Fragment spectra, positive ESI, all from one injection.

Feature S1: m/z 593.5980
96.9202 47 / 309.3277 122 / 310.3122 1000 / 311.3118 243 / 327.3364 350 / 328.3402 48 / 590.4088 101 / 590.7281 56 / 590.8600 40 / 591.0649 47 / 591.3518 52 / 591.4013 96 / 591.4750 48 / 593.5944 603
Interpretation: Ion formula C38H77N2O2+; adduct and structure open. This scan alone may not settle the call. Elutes at 651 s.

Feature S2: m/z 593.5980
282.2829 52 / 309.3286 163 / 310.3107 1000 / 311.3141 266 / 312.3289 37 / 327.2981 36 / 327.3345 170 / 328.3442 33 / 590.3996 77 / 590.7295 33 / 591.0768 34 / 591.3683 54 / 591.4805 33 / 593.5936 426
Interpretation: Tentatively CCCCCCCCCCCCCCCCCC(=O)NCCNC(=O)CCCCCCCCCCCCCCCCC or a related isomer (C38H76N2O2, [M+H]+). This scan alone may not settle the call. (p = 0.62). Elutes at 652 s.
Annotated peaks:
- 593.5936: C38H77N2O2+ precursor
- 310.3107: C20H40NO+
Possible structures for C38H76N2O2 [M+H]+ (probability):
- 0.62 CCCCCCCCCCCCCCCCCC(=O)NCCNC(=O)CCCCCCCCCCCCCCCCC
- 0.07 CC(C)CCCCCCCCCCCCCCC(=O)NCCNC(=O)CCCCCCCCCCCCCCC(C)C
- 0.31 other

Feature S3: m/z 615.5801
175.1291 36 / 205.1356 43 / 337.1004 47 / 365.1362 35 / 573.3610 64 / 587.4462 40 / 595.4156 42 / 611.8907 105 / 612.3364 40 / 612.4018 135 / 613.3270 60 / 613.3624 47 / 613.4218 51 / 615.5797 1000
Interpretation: Best ion formula, uncertain: C38H76N2NaO2+. This ion alone may not settle the call. Elutes at 648 s.

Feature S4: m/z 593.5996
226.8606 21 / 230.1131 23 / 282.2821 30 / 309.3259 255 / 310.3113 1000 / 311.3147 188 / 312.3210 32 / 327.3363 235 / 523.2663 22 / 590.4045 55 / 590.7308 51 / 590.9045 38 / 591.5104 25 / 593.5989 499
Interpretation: Tentatively CCCCCCCCCCCCCCCCCC(=O)NCCNC(=O)CCCCCCCCCCCCCCCCC or a related isomer (C38H76N2O2, [M+H]+). This scan alone may not settle the call. (p = 0.62). Elutes at 654 s.
Annotated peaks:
- 593.5989: C38H77N2O2+ precursor
- 327.3363: C20H43N2O+
- 310.3113: C20H40NO+
- 309.3259: C20H41N2+
Possible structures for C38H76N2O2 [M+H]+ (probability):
- 0.62 CCCCCCCCCCCCCCCCCC(=O)NCCNC(=O)CCCCCCCCCCCCCCCCC
- 0.38 other

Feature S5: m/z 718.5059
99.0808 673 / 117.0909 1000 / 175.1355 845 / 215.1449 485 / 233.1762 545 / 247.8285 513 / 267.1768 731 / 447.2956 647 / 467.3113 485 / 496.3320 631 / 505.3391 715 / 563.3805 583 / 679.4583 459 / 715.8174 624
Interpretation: Small ions: 117.0909 C6H13O2+, 99.0808 C6H11O+. No formula scored well. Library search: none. Elutes at 651 s.

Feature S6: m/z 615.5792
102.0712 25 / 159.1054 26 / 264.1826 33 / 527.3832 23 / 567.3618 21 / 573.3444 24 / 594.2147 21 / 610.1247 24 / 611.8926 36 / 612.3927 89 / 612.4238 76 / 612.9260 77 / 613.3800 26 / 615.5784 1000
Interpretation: Best ion formula, uncertain: C38H76N2NaO2+. This ion alone may not settle the call. Elutes at 649 s.

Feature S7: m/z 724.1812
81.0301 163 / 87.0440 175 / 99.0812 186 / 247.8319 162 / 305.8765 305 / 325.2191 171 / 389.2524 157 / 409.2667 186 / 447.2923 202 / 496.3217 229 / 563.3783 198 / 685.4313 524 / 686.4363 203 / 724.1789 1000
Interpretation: Small ions: 99.0812 C6H11O+, 87.0440 C4H7O2+. No formula scored well. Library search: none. Elutes at 650 s.

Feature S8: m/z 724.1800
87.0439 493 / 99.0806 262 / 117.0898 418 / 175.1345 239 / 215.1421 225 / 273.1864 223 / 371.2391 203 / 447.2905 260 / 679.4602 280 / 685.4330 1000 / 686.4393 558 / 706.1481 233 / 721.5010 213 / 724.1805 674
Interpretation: Small ions: 99.0806 C6H11O+, 87.0439 C4H7O2+. No formula scored well. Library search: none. Elutes at 648 s.

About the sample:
Sample origin: Homo sapiens
Acquired on: maXis
Preparation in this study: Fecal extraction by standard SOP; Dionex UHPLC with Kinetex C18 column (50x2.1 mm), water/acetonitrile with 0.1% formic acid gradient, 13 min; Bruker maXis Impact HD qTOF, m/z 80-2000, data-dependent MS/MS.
Material: feces
Title: Danone fermentation study
MassIVE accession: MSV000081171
